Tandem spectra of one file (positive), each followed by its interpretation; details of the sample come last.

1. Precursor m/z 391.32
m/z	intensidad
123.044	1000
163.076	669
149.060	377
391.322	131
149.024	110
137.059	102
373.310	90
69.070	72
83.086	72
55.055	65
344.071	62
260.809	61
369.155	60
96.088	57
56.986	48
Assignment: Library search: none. Formula: undetermined. Fragments with one fitting formula: 123.044 C7H7O2+, 83.086 C6H11+, 69.070 C5H9+, 55.055 C4H7+. RT 393 s.

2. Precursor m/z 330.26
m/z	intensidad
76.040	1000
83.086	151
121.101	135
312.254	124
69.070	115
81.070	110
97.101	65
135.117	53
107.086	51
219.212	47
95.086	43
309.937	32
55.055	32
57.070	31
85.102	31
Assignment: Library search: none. Formula: undetermined. Fragments with one fitting formula: 121.101 C9H13+, 107.086 C8H11+, 97.101 C7H13+, 83.086 C6H11+, 81.070 C6H9+, 76.040 C2H6NO2+, 69.070 C5H9+. RT 387 s.

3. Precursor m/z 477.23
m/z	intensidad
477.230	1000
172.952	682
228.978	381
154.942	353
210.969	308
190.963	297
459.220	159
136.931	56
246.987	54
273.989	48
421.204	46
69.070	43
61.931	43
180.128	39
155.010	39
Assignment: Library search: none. Formula: undetermined. Fragments with one fitting formula: 69.070 C5H9+. RT 404 s.

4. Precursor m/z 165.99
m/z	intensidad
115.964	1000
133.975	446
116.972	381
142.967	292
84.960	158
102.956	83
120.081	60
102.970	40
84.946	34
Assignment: Likely inorganic or metal-containing ion. RT 396 s.

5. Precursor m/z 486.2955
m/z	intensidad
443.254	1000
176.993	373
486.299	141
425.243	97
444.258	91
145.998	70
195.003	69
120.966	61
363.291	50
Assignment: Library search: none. Formula: undetermined. RT 388 s.

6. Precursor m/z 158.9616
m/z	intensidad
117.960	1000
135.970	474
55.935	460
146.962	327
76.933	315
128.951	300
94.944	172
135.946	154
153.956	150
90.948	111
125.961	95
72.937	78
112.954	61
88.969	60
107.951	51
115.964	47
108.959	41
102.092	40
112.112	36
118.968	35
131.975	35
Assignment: Likely inorganic or metal-containing ion. RT 393 s.

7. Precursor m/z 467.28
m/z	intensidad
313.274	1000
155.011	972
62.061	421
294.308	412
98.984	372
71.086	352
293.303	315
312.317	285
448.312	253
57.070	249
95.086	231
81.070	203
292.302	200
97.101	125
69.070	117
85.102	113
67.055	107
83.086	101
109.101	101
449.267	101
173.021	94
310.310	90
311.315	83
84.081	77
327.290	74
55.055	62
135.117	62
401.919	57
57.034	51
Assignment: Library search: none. Formula: undetermined. Fragments with one fitting formula: 135.117 C10H15+, 109.101 C8H13+, 97.101 C7H13+, 95.086 C7H11+, 85.102 C6H13+, 84.081 C5H10N+, 83.086 C6H11+, 81.070 C6H9+, 71.086 C5H11+, 69.070 C5H9+, 67.055 C5H7+, 62.061 C2H8NO+, 57.070 C4H9+, 57.034 C3H5O+, 55.055 C4H7+. RT 390 s.

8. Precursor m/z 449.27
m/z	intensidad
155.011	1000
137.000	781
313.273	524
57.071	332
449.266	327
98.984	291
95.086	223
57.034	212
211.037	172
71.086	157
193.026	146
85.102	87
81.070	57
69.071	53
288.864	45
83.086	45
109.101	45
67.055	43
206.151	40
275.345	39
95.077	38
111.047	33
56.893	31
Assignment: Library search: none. Formula: undetermined. Fragments with one fitting formula: 95.086 C7H11+, 85.102 C6H13+, 81.070 C6H9+, 71.086 C5H11+, 69.071 C5H9+, 57.071 C4H9+, 57.034 C3H5O+. RT 391 s.

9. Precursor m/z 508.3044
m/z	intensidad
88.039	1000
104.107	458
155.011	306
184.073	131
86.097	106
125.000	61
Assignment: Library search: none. Formula: undetermined. Fragments with one fitting formula: 104.107 C5H14NO+, 88.039 C3H6NO2+, 86.097 C5H12N+. RT 405 s.

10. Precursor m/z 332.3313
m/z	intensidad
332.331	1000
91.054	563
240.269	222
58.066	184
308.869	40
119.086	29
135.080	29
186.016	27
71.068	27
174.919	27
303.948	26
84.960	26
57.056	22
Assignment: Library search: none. Formula: undetermined. Fragments with one fitting formula: 119.086 C9H11+, 91.054 C7H7+, 58.066 C3H8N+. RT 397 s.

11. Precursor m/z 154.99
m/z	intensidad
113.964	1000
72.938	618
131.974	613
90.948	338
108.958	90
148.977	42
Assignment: Likely inorganic or metal-containing ion. RT 391 s.

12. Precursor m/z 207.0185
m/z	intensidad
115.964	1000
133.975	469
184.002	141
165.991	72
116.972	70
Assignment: Likely inorganic or metal-containing ion. RT 401 s.

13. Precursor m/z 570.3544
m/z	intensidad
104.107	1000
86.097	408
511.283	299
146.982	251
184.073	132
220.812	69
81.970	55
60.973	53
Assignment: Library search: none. Formula: undetermined. Fragments with one fitting formula: 104.107 C5H14NO+, 86.097 C5H12N+. RT 398 s.

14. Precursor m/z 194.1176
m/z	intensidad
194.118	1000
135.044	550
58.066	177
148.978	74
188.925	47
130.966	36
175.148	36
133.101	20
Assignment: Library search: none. Formula: undetermined. Fragments with one fitting formula: 58.066 C3H8N+. RT 386 s.

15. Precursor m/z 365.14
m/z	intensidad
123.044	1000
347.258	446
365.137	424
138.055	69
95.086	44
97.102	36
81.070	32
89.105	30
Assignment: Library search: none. Formula: undetermined. Fragments with one fitting formula: 138.055 C7H8NO2+, 123.044 C7H7O2+. RT 388 s.

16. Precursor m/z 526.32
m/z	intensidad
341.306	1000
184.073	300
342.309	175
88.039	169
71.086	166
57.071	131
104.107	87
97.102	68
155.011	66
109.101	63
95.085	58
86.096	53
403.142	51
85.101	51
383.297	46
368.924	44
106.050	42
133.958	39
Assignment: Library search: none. Formula: undetermined. Fragments with one fitting formula: 109.101 C8H13+, 104.107 C5H14NO+, 97.102 C7H13+, 95.085 C7H11+, 88.039 C3H6NO2+, 86.096 C5H12N+, 85.101 C6H13+, 71.086 C5H11+, 57.071 C4H9+. RT 397 s.

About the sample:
Source: Mus musculus
Mass spectrometer: Q Exactive
Material: caecum
Method: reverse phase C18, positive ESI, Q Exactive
Extract: methanol-water (1:1)
Title: ABX 3D Mouse Plates 1-16
